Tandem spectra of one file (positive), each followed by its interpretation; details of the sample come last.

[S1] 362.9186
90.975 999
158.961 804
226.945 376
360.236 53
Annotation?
Reads as inorganic or metal-containing ion. Elutes at 640 s.

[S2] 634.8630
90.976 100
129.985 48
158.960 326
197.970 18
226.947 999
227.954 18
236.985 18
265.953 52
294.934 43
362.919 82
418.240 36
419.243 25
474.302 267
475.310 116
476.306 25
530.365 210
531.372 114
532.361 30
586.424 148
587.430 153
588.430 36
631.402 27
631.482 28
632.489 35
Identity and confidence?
Reads as inorganic or metal-containing ion. A better scan would help confirm this. Elutes at 643 s.

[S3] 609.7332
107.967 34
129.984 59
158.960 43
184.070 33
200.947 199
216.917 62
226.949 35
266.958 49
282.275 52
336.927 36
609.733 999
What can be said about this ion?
Reads as inorganic or metal-containing ion. A better scan would help confirm this. Elutes at 626 s.

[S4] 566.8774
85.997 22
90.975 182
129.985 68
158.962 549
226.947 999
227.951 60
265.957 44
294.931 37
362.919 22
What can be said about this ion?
Reads as inorganic or metal-containing ion. Elutes at 648 s.

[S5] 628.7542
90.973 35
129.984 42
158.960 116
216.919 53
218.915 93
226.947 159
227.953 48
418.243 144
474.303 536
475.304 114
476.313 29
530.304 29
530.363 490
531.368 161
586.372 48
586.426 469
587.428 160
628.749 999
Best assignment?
Reads as inorganic or metal-containing ion. A better scan would help confirm this. Elutes at 645 s.

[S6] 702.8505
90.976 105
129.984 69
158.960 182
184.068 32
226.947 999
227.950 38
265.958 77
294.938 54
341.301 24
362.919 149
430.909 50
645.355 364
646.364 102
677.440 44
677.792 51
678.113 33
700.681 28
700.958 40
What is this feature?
Likely salt cluster ion: C7H14O21P2Na9+. A better scan would help confirm this. Elutes at 650 s.

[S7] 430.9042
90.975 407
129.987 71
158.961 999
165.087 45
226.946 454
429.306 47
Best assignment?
Reads as inorganic or metal-containing ion. Elutes at 638 s.

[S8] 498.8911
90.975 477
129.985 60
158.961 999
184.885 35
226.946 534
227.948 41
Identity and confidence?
Reads as inorganic or metal-containing ion. Elutes at 640 s.

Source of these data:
Organism: Mus musculus
Instrument: impact
Preparation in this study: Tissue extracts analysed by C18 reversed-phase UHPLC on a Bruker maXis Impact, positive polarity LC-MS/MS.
Run details: material: uterus; method: C18 RP-UHPLC positive maXis Impact
Repository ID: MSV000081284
